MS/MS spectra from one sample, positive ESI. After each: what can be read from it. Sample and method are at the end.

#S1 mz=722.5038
57.070(49) [C4H9+]
71.085(238) [C5H11+]
85.101(204) [C6H13+]
87.044(206) [C4H7O2+]
89.059(989) [C4H9O2+]
107.070(70) [C4H11O3+]
121.064(184) [C8H9O+]
130.086(42)
131.070(80) [C6H11O3+]
133.085(999) [C6H13O3+]
135.080(31)
147.080(143) [C10H11O+]
149.096(118) [C10H13O+]
163.111(74) [C11H15O+]
165.090(182) [C10H13O2+]
167.107(37)
175.096(46) [C8H15O4+]
177.112(147) [C8H17O4+]
191.106(60) [C12H15O2+]
193.123(52)
209.116(72) [C12H17O3+]
211.134(32)
247.205(699) [C17H27O+]
273.220(81) [C19H29O+]
289.254(43)
291.202(37)
291.231(838) [C19H31O2+]
ID: Tentatively CCCCCCCCCc1ccc(OCCOCCOCCOCCOCCOCCOCCOCCOCCOCCOCCO)cc1 or a related isomer (C37H68O12, [M+NH4]+). Class: Phenol ethers. (p = 0.52). Retention 9.9 min.
Chance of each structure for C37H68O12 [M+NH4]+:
- CCCCCCCCCc1ccc(OCCOCCOCCOCCOCCOCCOCCOCCOCCOCCOCCO)cc1: 37%
- CCCCCCC(C)(C)c1ccc(OCCOCCOCCOCCOCCOCCOCCOCCOCCOCCOCCO)cc1: 11%
- CCC(C)CCC(CC)c1ccc(OCCOCCOCCOCCOCCOCCOCCOCCOCCOCCOCCO)cc1: 6%
- none of these: 46%

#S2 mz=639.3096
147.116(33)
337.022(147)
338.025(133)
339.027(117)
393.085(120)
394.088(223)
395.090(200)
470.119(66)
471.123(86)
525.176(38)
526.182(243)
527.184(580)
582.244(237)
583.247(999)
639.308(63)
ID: Tentative composition C33H51O8P2+. The selected precursor is its M+2 isotope peak. Retention 10.5 min.

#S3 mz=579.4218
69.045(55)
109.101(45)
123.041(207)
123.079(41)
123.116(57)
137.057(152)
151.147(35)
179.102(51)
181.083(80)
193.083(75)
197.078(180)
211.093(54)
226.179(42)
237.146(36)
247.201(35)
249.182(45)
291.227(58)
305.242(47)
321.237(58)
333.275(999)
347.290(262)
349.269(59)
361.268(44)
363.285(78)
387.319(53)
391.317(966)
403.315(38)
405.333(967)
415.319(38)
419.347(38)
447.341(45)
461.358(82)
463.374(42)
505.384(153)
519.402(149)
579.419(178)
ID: Low-mass fragments fit 123.116 C9H15+, 69.045 C3H5N2+. Tentative formulas, best first: C32H60NaO7+ 0.24. Retention 10.4 min.

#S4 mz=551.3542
123.041(57)
123.116(15) [C9H15+]
137.057(24) [C6H10NaO2+]
137.095(14) [C9H13O+]
153.052(14) [C6H10NaO3+]
181.083(28) [C8H14NaO3+]
183.062(16) [C7H12NaO4+]
193.082(27) [C9H14NaO3+]
207.135(15) [C11H20NaO2+]
209.077(15) [C9H14NaO4+]
221.114(16) [C11H18NaO3+]
249.182(107) [C14H26NaO2+]
251.125(17) [C12H20NaO4+]
277.174(18)
291.193(17) [C16H28NaO3+]
291.229(26) [C17H32NaO2+]
293.171(17) [C15H26NaO4+]
305.244(14) [C18H34NaO2+]
307.223(130) [C17H32NaO3+]
319.223(20) [C18H32NaO3+]
321.239(64) [C18H34NaO3+]
333.273(14)
349.270(24) [C20H38NaO3+]
361.270(23) [C21H38NaO3+ (C8H14O5 lost)]
363.247(19)
363.285(29) [C21H40NaO3+ (C8H12O5 lost)]
377.266(18) [C21H38NaO4+ (C8H14O4 lost)]
379.281(14) [C21H40NaO4+ (C8H12O4 lost)]
405.295(16) [C23H42NaO4+ (C6H10O4 lost)]
419.311(20) [C24H44NaO4+ (C5H8O4 lost)]
421.290(20) [C23H42NaO5+ (C6H10O3 lost)]
433.326(18) [C25H46NaO4+ (C4H6O4 lost)]
435.307(14) [C24H44NaO5+ (C5H8O3 lost)]
477.351(20)
491.378(26)
551.352(999) [C29H52NaO8+ precursor]
ID: Tentative composition C29H52NaO8+. (p = 0.65). Retention 9.9 min.

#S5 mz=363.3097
57.071(76) [C4H9+]
69.070(66) [C5H9+]
71.086(192) [C5H11+]
73.065(37)
83.085(78) [C6H11+]
85.101(205) [C6H13+]
89.059(999)
95.085(91) [C7H11+]
97.101(47) [C7H13+]
107.070(160) [C4H11O3+]
107.085(48) [C8H11+]
109.101(230) [C8H13+]
111.117(62) [C8H15+]
121.101(87) [C9H13+]
123.080(133) [C8H11O+]
123.117(185) [C9H15+]
125.096(45) [C8H13O+]
130.086(50)
133.085(556)
135.116(71) [C10H15+]
137.096(58) [C9H13O+]
137.132(72) [C10H17+]
139.112(45) [C9H15O+]
147.117(50)
149.132(77) [C11H17+]
151.096(109) [C6H15O4+]
151.148(76) [C11H19+]
163.148(89) [C12H19+]
165.127(45) [C11H17O+ (C9H26O4 lost)]
177.111(86)
191.178(75) [C14H23+ (C6H20O5 lost)]
195.122(201) [C8H19O5+ (C12H24 lost)]
305.209(70)
305.246(137)
330.915(177)
345.280(45)
ID: [M+H]+ of C20H42O5; probably 3,6,9,12-Tetraoxatetracosan-1-ol, CCCCCCCCCCCCOCCOCCOCCOCCO or a near isomer. Class: Organooxygen compounds. (p = 0.85). Retention 10.2 min.
Chance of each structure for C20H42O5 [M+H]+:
- 3,6,9,12-Tetraoxatetracosan-1-ol, CCCCCCCCCCCCOCCOCCOCCOCCO: 30%
- 2-[2-[2-[2-(3-methylundecoxy)ethoxy]ethoxy]ethoxy]ethanol, CCCCCCCCC(C)CCOCCOCCOCCOCCO: 4%
- none of these: 66%

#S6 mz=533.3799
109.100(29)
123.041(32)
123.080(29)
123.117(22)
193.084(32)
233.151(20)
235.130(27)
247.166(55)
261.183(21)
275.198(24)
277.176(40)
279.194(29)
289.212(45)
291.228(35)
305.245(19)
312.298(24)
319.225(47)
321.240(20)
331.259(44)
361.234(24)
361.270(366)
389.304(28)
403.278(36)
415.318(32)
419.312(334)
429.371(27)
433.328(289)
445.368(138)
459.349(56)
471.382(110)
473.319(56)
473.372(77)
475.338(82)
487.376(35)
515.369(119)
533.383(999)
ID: Neutral losses: H2O to 515.369. Low-mass fragments fit 123.117 C9H15+, 123.080 C8H11O+, 109.100 C8H13+. Tentative formulas, best first: C30H54NaO6+ 0.31. Retention 10.2 min.

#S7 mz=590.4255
71.085(167) [C5H11+]
85.101(156) [C6H13+]
87.044(87) [C4H7O2+]
89.059(901)
107.070(69) [C4H11O3+]
121.064(249) [C8H9O+]
123.079(30)
130.085(52)
131.070(54) [C6H11O3+]
133.086(999)
135.081(40) [C9H11O+]
147.080(167) [C10H11O+]
149.096(184) [C10H13O+]
158.117(73) [C8H16NO2+]
163.112(113) [C11H15O+]
165.090(296) [C10H13O2+]
167.106(40)
177.112(183)
193.121(32)
209.116(128) [C12H17O3+]
247.205(508) [C17H27O+]
273.218(57)
289.252(52) [C20H33O+]
291.231(874) [C19H31O2+]
335.257(42)
354.283(32)
460.244(30)
530.350(47)
ID: Tentatively CCCCCCCCCc1ccc(OCCOCCOCCOCCOCCOCCOCCOCCO)cc1 or a related isomer (C31H56O9, [M+NH4]+). Class: Phenol ethers. (p = 0.52). Retention 9.9 min.
Chance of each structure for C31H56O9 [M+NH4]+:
- CCCCCCCCCc1ccc(OCCOCCOCCOCCOCCOCCOCCOCCO)cc1: 30%
- CCCCCCC(C)(C)c1ccc(OCCOCCOCCOCCOCCOCCOCCOCCO)cc1: 20%
- none of these: 50%

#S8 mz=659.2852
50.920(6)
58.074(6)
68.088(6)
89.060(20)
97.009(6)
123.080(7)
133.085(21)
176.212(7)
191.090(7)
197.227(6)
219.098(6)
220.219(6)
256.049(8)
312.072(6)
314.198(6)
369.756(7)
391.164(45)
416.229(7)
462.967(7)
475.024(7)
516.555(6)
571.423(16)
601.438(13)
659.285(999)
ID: Tentative composition C33H50NaO8P2+. Another ion of the same compound would help confirm this. Retention 10.5 min.

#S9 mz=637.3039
147.116(72) [C11H15+]
239.046(62) [C11H12O4P+]
255.120(36)
295.109(51) [C15H20O4P+]
333.275(38)
337.023(327) [C11H15O8P2+]
391.317(46)
393.085(478) [C15H23O8P2+]
394.089(33)
469.116(139) [C21H27O8P2+ (C12H24 lost)]
525.178(757) [C25H35O8P2+ (C8H16 lost)]
526.182(102)
581.241(999) [C29H43O8P2+ (C4H8 lost)]
582.245(163)
637.302(45) [C33H51O8P2+ precursor]
ID: Tentative composition C33H51O8P2+. (p = 0.58). Retention 10.5 min.
Chance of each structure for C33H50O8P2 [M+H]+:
- CC(C)(C)c1ccc(OP2(=O)OCC3(CO2)COP(=O)(Oc2ccc(C(C)(C)C)cc2C(C)(C)C)OC3)c(C(C)(C)C)c1: 47%
- none of these: 53%

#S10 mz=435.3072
95.085(53) [C7H11+]
109.101(120) [C8H13+]
121.062(70) [C6H10NaO+]
121.101(61) [C9H13+]
123.041(148)
123.080(284) [C8H11O+]
123.116(127) [C9H15+]
125.096(57) [C8H13O+]
137.095(60) [C9H13O+]
137.132(56) [C10H17+]
149.132(75) [C11H17+]
151.148(89) [C11H19+]
153.052(139) [C6H10NaO3+]
163.109(87) [C9H16NaO+]
205.156(101) [C12H22NaO+]
233.151(58) [C13H22NaO2+]
247.203(64) [C15H28NaO+ (C9H16O4 lost)]
249.183(68) [C16H25O2+ (C8H19NaO3 lost)]
291.229(117) [C17H32NaO2+ (C7H12O3 lost)]
305.207(82) [C17H30NaO3+ (C7H14O2 lost)]
317.282(81)
319.223(287) [C18H32NaO3+ (C6H12O2 lost)]
321.237(99)
331.294(112)
333.239(370) [C19H34NaO3+ (C5H10O2 lost)]
335.254(90) [C19H36NaO3+ (C5H8O2 lost)]
345.274(64) [C21H38NaO2+ (C3H6O3 lost)]
347.253(106)
361.269(82) [C21H38NaO3+ (C3H6O2 lost)]
373.307(112) [C23H42NaO2+ (CH2O3 lost)]
375.284(176)
377.263(102)
389.339(59)
417.291(106)
417.340(96)
435.304(999) [C24H44NaO5+ precursor]
ID: Likely formula C24H44O5 ([M+Na]+, ion C24H44NaO5+). (p = 0.83). Retention 10.1 min.

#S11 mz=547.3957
83.085(13)
95.085(13)
109.101(35) [C8H13+]
111.005(70) [C3H4NaO3+]
121.101(18) [C9H13+]
123.041(13)
123.080(32) [C8H11O+]
123.116(26) [C9H15+]
137.095(22) [C9H13O+]
137.132(18) [C10H17+]
149.132(17) [C11H17+]
163.148(13)
193.083(21) [C9H14NaO3+]
207.099(14)
209.079(17)
319.188(17)
363.286(27) [C21H40NaO3+ (C10H16O3 lost)]
373.307(17)
375.287(21)
441.369(108) [C28H50NaO2+ (C3H6O4 lost)]
443.349(20)
459.380(422)
467.383(47) [C30H52NaO2+ (CH4O4 lost)]
485.395(134) [C30H54NaO3+ (CH2O3 lost)]
487.386(40)
489.403(38)
501.391(25) [C30H54NaO4+ (CH2O2 lost)]
503.417(28)
511.371(41)
529.380(131)
547.395(999) [C31H56NaO6+ precursor]
ID: Likely formula C31H56O6 ([M+Na]+, ion C31H56NaO6+). (p = 0.76). Retention 10.5 min.

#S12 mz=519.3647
95.085(35) [C7H11+]
109.101(49) [C8H13+]
123.041(84)
123.117(50) [C9H15+]
153.052(48) [C6H10NaO3+]
169.046(117) [C6H10NaO4+]
177.088(34)
191.068(42) [C9H12NaO3+]
193.083(41) [C9H14NaO3+]
207.135(34)
249.182(38) [C14H26NaO2+]
291.230(67) [C19H31O2+]
333.274(61)
347.255(107) [C20H36NaO3+ (C9H16O3 lost)]
361.271(134) [C21H38NaO3+ (C8H14O3 lost)]
373.307(870) [C23H42NaO2+ (C6H10O4 lost)]
389.302(52) [C23H42NaO3+ (C6H10O3 lost)]
401.300(47) [C24H42NaO3+ (C5H10O3 lost)]
403.280(67) [C23H40NaO4+ (C6H12O2 lost)]
405.296(114) [C23H42NaO4+ (C6H10O2 lost)]
417.295(126) [C24H42NaO4+ (C5H10O2 lost)]
419.312(105) [C24H44NaO4+ (C5H8O2 lost)]
431.346(37)
431.389(222)
443.311(35) [C26H44NaO4+ (C3H8O2 lost)]
445.327(269) [C26H46NaO4+ (C3H6O2 lost)]
457.348(57)
457.411(70)
459.344(811)
461.318(70)
461.367(209)
475.373(38) [C28H52NaO4+ (CO2 lost)]
487.336(48)
501.350(123)
501.388(119)
519.366(999) [C29H52NaO6+ precursor]
ID: Tentative composition C29H52NaO6+. (p = 0.65). Retention 10.2 min.

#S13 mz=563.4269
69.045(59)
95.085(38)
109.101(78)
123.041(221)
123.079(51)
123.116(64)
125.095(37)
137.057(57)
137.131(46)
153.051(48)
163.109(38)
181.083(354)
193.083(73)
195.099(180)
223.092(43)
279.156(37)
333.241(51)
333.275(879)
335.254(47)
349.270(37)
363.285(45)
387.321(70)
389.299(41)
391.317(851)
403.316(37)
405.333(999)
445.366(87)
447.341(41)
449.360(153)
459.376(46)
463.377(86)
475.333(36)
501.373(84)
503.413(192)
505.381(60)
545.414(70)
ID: Low-mass fragments fit 123.116 C9H15+, 109.101 C8H13+, 69.045 C3H5N2+. Tentative formulas, best first: C30H55N6O4+ 0.35; C32H60NaO6+ 0.14. Retention 10.5 min.

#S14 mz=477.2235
69.070(34) [C5H9+]
83.086(22)
109.101(50) [C8H13+]
111.116(129) [C8H15+]
121.101(21)
123.080(59) [C8H11O+]
123.117(45) [C9H15+]
137.096(27) [C9H13O+]
137.132(29) [C10H17+]
151.148(29) [C11H19+]
171.004(22)
279.062(611) [C15H12NaO4+ (C12H22O2 lost)]
319.225(20)
347.253(27)
361.271(19)
373.307(40)
377.265(38)
389.171(192) [C23H26NaO4+ (C4H8O2 lost)]
389.300(38)
403.317(31)
417.288(26)
417.338(35)
419.313(77)
431.388(22)
459.387(83)
477.223(999) [C27H34NaO6+ precursor]
ID: Tentative composition C27H34NaO6+. (p = 0.51). Retention 10.4 min.
Chance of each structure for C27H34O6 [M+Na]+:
- CC(C)C(=O)OCC(C)(C)C(OC(=O)c1ccccc1C(=O)OCc1ccccc1)C(C)C: 26%
- none of these: 74%

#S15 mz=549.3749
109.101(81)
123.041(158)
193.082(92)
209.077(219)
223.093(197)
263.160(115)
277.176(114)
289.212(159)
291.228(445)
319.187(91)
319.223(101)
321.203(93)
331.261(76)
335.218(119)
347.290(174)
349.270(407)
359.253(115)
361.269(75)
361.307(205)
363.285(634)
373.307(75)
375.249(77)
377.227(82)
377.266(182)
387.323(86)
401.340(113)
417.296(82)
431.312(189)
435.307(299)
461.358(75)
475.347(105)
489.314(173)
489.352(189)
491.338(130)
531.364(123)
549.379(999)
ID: Neutral losses: H2O to 531.364, C2H4O2 to 489.352, C6H10O5 to 387.323. Tentative formulas, best first: C30H54NaO7+ 0.64. The first would be C30H54O7 as [M+Na]+. If C30H54NaO7+: assigned ions: 531.364 C30H52NaO6+, 489.352 C28H50NaO5+, 461.358 C27H50NaO4+, 431.312 C25H44NaO4+, 417.296 C24H42NaO4+, 401.340 C27H45O2+, 377.266 C21H38NaO4+, 377.227 C20H34NaO5+, 375.249 C21H36NaO4+, 363.285 C21H40NaO3+, 361.307 C22H42NaO2+, 361.269 C21H38NaO3+, 359.253 C21H36NaO3+, 349.270 C20H38NaO3+, 347.290 C21H40NaO2+, 335.218 C18H32NaO4+, 331.261 C22H35O2+, 321.203 C17H30NaO4+, 319.223 C18H32NaO3+, 319.187 C17H28NaO4+, 291.228 C17H32NaO2+, 289.212 C17H30NaO2+, 277.176 C15H26NaO3+, 263.160 C14H24NaO3+, 223.093 C10H16NaO4+, 209.077 C9H14NaO4+, 193.082 C9H14NaO3+, 109.101 C8H13+. Retention 9.8 min.

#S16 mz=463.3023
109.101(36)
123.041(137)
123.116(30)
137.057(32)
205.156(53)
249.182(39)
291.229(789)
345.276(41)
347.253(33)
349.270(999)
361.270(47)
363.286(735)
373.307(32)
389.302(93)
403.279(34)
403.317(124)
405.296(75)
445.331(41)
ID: Tentative formulas, best first: C25H44NaO6+ 0.10. Retention 10.0 min.

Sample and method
Mass spectrometer: LTQ Orbitrap Elite
This injection: run type: standard; material: sea spray aerosol on filter
Project: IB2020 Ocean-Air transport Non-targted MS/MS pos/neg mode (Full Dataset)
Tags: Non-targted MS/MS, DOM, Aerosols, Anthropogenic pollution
